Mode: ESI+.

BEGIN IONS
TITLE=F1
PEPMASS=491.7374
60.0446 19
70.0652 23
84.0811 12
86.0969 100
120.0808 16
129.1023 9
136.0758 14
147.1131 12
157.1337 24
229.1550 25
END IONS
Fragments with one fitting formula: 157.1337 C8H17N2O+, 147.1131 C6H15N2O2+, 136.0758 C8H10NO+, 129.1023 C6H13N2O+, 120.0808 C8H10N+, 86.0969 C5H12N+, 84.0811 C5H10N+, 70.0652 C4H8N+, 60.0446 C2H6NO+. The spectrum may be mixed. RT 8.4 min. CE 30.

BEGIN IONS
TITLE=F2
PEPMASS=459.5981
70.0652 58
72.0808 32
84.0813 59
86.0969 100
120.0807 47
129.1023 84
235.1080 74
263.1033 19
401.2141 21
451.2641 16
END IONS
Fragments with one fitting formula: 129.1023 C6H13N2O+, 120.0807 C8H10N+, 86.0969 C5H12N+, 84.0813 C5H10N+, 72.0808 C4H10N+, 70.0652 C4H8N+. The spectrum may be mixed. RT 8.4 min. CE 30.

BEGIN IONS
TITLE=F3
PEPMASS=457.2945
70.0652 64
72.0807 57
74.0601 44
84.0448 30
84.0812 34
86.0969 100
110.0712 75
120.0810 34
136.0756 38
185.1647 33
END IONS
Fragments with one fitting formula: 136.0756 C8H10NO+, 120.0810 C8H10N+, 110.0712 C5H8N3+, 86.0969 C5H12N+, 84.0812 C5H10N+, 84.0448 C4H6NO+, 74.0601 C3H8NO+, 72.0807 C4H10N+, 70.0652 C4H8N+. The spectrum may be mixed. RT 8.4 min. CE 30.

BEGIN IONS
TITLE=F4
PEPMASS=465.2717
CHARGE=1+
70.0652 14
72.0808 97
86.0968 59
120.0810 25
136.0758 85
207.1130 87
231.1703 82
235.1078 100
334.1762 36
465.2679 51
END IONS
Fragments with one fitting formula: 136.0758 C8H10NO+, 120.0810 C8H10N+, 86.0968 C5H12N+, 72.0808 C4H10N+, 70.0652 C4H8N+. RT 8.5 min. CE 30.

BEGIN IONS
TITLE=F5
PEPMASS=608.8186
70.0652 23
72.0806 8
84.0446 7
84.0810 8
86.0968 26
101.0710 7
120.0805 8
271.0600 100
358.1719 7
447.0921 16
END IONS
Fragments with one fitting formula: 120.0805 C8H10N+, 101.0710 C4H9N2O+, 86.0968 C5H12N+, 84.0810 C5H10N+, 84.0446 C4H6NO+, 72.0806 C4H10N+, 70.0652 C4H8N+. The spectrum may be mixed. RT 8.6 min. CE 30.

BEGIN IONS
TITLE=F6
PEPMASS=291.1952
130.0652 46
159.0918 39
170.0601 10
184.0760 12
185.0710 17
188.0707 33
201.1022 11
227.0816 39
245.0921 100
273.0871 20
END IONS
Unassigned. The spectrum may be mixed. RT 8.6 min. CE 30.

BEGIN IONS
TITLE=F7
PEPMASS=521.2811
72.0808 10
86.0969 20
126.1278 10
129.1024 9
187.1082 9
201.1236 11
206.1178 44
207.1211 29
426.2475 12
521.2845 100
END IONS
Fragments with one fitting formula: 129.1024 C6H13N2O+, 126.1278 C8H16N+, 86.0969 C5H12N+, 72.0808 C4H10N+. Formula candidates: C22H41N4O10+ 0.10. RT 8.6 min. CE 30.

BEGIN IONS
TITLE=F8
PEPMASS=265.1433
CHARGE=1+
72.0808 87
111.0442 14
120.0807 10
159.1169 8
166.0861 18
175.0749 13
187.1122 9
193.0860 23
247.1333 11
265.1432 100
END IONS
Neutral losses: H2O to 247.1333. Fragments with one fitting formula: 159.1169 C12H15+, 120.0807 C8H10N+, 111.0442 C6H7O2+, 72.0808 C4H10N+. RT 8.7 min. CE 30.

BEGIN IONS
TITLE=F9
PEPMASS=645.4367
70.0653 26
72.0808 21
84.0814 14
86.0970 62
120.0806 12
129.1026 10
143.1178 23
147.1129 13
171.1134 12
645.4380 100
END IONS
Ion C30H58N7O8+, likely [M+H]+ of C30H57N7O8; structure open. Likely class: Carboxylic acids and derivatives. The selected precursor is its M+1 isotope peak. Estimated probability 0.87. RT 8.7 min. CE 30.

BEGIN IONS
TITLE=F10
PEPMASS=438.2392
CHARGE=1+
70.0652 5 C4H8N+
72.0809 7 C4H10N+
86.0971 7 C5H12N+
147.0442 44 C9H7O2+
204.1020 40 C12H14NO2+
218.1175 10 C13H16NO2+
275.1763 5 C16H23N2O2+
292.2021 15 C16H26N3O2+
421.2119 12 C25H29N2O4+
438.2394 100 C25H32N3O4+ precursor
END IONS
[M+H]+ of C25H31N3O4; best candidate, uncertain: Dicoumaroyl Spermidine, O=C(C=Cc1ccc(O)cc1)NCCCCNCCCNC(=O)C=Cc1ccc(O)cc1. Estimated probability 0.51. RT 8.7 min. CE 30.
Possible structures for C25H31N3O4 [M+H]+ (probability): Dicoumaroyl Spermidine, O=C(C=Cc1ccc(O)cc1)NCCCCNCCCNC(=O)C=Cc1ccc(O)cc1: 0.51; O=C1CC(c2ccc(O)cc2)NCCCN(C(=O)C=Cc2ccc(O)cc2)CCCCN1: 0.09; O=C1CC(c2ccc(O)cc2)NCCCCN(C(=O)C=Cc2ccc(O)cc2)CCCN1 (in silico): 0.03; not listed: 0.37

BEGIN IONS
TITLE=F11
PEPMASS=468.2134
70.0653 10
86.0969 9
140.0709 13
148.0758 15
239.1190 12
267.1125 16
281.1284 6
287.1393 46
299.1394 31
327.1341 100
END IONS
Formula candidates: C25H30N3O6+ 0.73. If right, neutral C25H29N3O6, [M+H]+. If C25H30N3O6+: main product ions: 327.1341 C18H19N2O4+, 299.1394 C17H19N2O3+, 287.1393 C16H19N2O3+, 281.1284 C17H17N2O2+, 267.1125 C16H15N2O2+, 239.1190 C15H15N2O+, 148.0758 C9H10NO+, 140.0709 C7H10NO2+, 86.0969 C5H12N+, 70.0653 C4H8N+. RT 8.8 min. CE 30.

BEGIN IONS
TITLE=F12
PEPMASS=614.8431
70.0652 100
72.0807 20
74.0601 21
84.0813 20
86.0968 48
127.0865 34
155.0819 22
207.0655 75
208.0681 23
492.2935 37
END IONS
Fragments with one fitting formula: 155.0819 C7H11N2O2+, 127.0865 C6H11N2O+, 86.0968 C5H12N+, 84.0813 C5H10N+, 74.0601 C3H8NO+, 72.0807 C4H10N+, 70.0652 C4H8N+. RT 8.8 min. CE 30.

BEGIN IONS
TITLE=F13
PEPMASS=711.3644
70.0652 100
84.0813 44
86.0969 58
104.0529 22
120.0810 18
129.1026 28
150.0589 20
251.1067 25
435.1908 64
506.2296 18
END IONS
Fragments with one fitting formula: 129.1026 C6H13N2O+, 120.0810 C8H10N+, 86.0969 C5H12N+, 84.0813 C5H10N+, 70.0652 C4H8N+. The spectrum may be mixed. RT 9.0 min. CE 30.

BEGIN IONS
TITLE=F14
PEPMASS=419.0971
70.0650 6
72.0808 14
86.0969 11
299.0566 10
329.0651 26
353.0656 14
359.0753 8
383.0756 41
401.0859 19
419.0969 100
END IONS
Neutral losses: H2O to 401.0859, 2 H2O to 383.0756, C2H4O2 to 359.0753. Fragments with one fitting formula: 86.0969 C5H12N+, 72.0808 C4H10N+, 70.0650 C4H8N+. RT 9.0 min. CE 30.

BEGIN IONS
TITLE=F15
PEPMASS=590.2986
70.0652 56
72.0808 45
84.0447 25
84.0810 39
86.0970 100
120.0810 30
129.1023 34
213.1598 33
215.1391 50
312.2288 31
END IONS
Fragments with one fitting formula: 129.1023 C6H13N2O+, 120.0810 C8H10N+, 86.0970 C5H12N+, 84.0810 C5H10N+, 84.0447 C4H6NO+, 72.0808 C4H10N+, 70.0652 C4H8N+. The spectrum may be mixed. RT 9.0 min. CE 30.

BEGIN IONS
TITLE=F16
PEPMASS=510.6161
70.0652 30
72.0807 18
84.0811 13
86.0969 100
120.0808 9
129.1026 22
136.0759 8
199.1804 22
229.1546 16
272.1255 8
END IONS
Fragments with one fitting formula: 136.0759 C8H10NO+, 129.1026 C6H13N2O+, 120.0808 C8H10N+, 86.0969 C5H12N+, 84.0811 C5H10N+, 72.0807 C4H10N+, 70.0652 C4H8N+. The spectrum may be mixed. RT 9.2 min. CE 30.

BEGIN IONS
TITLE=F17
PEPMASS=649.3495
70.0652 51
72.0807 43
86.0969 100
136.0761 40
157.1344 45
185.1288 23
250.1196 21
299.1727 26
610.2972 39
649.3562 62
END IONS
Fragments with one fitting formula: 136.0761 C8H10NO+, 86.0969 C5H12N+, 72.0807 C4H10N+, 70.0652 C4H8N+. RT 9.2 min. CE 30.

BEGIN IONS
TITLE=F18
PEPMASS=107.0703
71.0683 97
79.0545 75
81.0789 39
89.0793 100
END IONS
Tentative composition C4H11O3+. A better scan would help confirm this. Much of the strong signal is not assigned to this ion. RT 9.2 min. CE 30.

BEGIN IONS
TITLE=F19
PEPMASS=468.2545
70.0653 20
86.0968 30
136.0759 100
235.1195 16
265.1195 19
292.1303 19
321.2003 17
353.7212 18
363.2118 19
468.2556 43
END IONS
Tentative composition C22H35N4O7+. The selected precursor is its M+1 isotope peak. Estimated probability 0.67. RT 9.3 min. CE 30.

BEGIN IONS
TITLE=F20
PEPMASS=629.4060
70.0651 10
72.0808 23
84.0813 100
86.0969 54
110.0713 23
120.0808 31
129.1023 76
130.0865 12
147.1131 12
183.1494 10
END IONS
Ion C29H54N7O8+, likely [M+H]+ of C29H53N7O8; structure open. Likely class: Carboxylic acids and derivatives. The selected precursor is its M+1 isotope peak. Estimated probability 0.91. The spectrum may be mixed. RT 9.4 min. CE 30.

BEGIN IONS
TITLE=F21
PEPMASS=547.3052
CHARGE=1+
70.0652 37 C4H8N+
72.0808 33 C4H10N+
84.0811 26 C5H10N+
86.0969 65 C5H12N+
120.0805 20 C8H10N+
305.2274 20 C23H29+
351.2319 24
494.2570 45 C26H40NO6S+
512.2668 100 C26H42NO7S+
530.2780 84 C26H44NO8S+
END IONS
Tentative composition C26H47N2O8S+. This ion alone may not settle the call. Estimated probability 0.88. RT 9.4 min. CE 30.

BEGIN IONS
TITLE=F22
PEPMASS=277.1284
69.0336 100 C4H5O+
87.0444 77 C4H7O2+
105.0546 21 C4H9O3+
107.9669 6
127.1012 3
155.0704 19 C8H11O3+
173.0810 11 C8H13O4+
191.0918 5 C8H15O5+
END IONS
[M+H]+ of C12H20O7, probably 3R-[3R-(3R-Hydroxybutyryloxy)-butyryloxy)buteric acid, CC(O)CC(=O)OC(C)CC(=O)OC(C)CC(=O)O. Likely class: Carboxylic acids and derivatives. Estimated probability 0.76. RT 9.5 min. CE 30.
Possible structures for C12H20O7 [M+H]+ (probability): 3R-[3R-(3R-Hydroxybutyryloxy)-butyryloxy)buteric acid, CC(O)CC(=O)OC(C)CC(=O)OC(C)CC(=O)O: 0.76; not listed: 0.24

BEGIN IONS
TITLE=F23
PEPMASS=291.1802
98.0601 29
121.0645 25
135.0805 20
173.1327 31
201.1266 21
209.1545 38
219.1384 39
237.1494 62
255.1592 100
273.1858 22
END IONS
Neutral losses: 2 H2O to 255.1592, 3 H2O to 237.1494. Fragments with one fitting formula: 98.0601 C5H8NO+. RT 9.5 min. CE 30.

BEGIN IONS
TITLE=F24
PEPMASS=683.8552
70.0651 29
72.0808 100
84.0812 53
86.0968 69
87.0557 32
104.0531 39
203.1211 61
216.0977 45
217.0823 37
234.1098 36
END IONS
Fragments with one fitting formula: 87.0557 C3H7N2O+, 86.0968 C5H12N+, 84.0812 C5H10N+, 72.0808 C4H10N+, 70.0651 C4H8N+. RT 9.6 min. CE 30.

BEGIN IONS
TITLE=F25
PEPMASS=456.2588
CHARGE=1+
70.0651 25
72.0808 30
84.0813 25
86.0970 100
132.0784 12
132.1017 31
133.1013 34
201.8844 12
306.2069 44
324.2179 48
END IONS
Neutral losses: C5H8O4 to 324.2179. Fragments with one fitting formula: 133.1013 C10H13+, 132.1017 C6H14NO2+, 86.0970 C5H12N+, 84.0813 C5H10N+, 72.0808 C4H10N+, 70.0651 C4H8N+. RT 9.6 min. CE 30.

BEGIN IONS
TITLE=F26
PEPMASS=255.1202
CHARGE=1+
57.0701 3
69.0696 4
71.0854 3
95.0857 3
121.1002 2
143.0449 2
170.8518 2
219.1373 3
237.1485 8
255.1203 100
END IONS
Fragments with one fitting formula: 95.0857 C7H11+, 71.0854 C5H11+, 69.0696 C5H9+, 57.0701 C4H9+. RT 9.7 min. CE 30.

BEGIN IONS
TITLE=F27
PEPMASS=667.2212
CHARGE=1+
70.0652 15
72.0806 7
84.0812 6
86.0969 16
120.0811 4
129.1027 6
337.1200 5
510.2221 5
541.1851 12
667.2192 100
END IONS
Fragments with one fitting formula: 129.1027 C6H13N2O+, 120.0811 C8H10N+, 86.0969 C5H12N+, 84.0812 C5H10N+, 72.0806 C4H10N+, 70.0652 C4H8N+. RT 9.8 min. CE 30.

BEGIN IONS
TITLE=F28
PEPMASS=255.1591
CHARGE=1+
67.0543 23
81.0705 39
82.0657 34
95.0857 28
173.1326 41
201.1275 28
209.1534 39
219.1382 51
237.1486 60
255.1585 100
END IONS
Neutral losses: H2O to 237.1486, 2 H2O to 219.1382, CH2O2 to 209.1534, 3 H2O to 201.1275. Fragments with one fitting formula: 95.0857 C7H11+, 82.0657 C5H8N+, 67.0543 C5H7+. RT 9.8 min. CE 30.

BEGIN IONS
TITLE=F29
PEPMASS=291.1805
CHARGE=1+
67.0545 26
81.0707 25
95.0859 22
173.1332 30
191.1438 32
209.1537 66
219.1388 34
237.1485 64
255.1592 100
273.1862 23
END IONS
Neutral losses: 2 H2O to 255.1592, 3 H2O to 237.1485. Fragments with one fitting formula: 95.0859 C7H11+, 67.0545 C5H7+. RT 9.8 min. CE 30.

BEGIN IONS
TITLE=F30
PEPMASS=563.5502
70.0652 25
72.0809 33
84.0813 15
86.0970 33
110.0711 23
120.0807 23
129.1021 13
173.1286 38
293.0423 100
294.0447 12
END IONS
Fragments with one fitting formula: 173.1286 C8H17N2O2+, 129.1021 C6H13N2O+, 120.0807 C8H10N+, 110.0711 C5H8N3+, 86.0970 C5H12N+, 84.0813 C5H10N+, 72.0809 C4H10N+, 70.0652 C4H8N+. The spectrum may be mixed. RT 10.0 min. CE 30.

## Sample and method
Instrument: Thermo Q Exactive Orbitrap
Study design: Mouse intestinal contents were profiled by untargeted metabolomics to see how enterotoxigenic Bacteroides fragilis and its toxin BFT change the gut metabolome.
Run type: pooled QC
Sample metadata: chromatography: Reversed phase; Thermo Hypersil GOLD aQ (100 x 2.1mm,1.9um); material: Feces
Data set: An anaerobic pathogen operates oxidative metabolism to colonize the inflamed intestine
